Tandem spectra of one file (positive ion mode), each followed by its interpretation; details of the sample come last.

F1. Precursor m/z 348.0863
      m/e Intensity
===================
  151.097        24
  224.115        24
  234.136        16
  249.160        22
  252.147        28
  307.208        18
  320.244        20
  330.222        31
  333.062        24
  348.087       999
Small ions: 151.097 C6H15O4+. Formula: undetermined. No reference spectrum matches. RT 10.9 min.

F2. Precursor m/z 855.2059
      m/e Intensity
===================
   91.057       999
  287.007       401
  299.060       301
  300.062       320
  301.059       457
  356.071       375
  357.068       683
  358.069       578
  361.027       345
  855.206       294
Formula: undetermined. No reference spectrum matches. RT 12.0 min.

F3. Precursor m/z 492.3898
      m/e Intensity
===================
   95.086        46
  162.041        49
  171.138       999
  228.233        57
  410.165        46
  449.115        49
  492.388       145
Best ion formula, uncertain: C26H54NO7+. This ion alone may not settle the call. Estimated probability 0.60. RT 11.2 min.

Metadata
Source given for the study: environmental samples
Acquired on: Q Exactive
Study design: Coral reef dissolved organic matter (DOM) from Mo'orea was extracted from seawater and profiled by untargeted LC-MS/MS.
Run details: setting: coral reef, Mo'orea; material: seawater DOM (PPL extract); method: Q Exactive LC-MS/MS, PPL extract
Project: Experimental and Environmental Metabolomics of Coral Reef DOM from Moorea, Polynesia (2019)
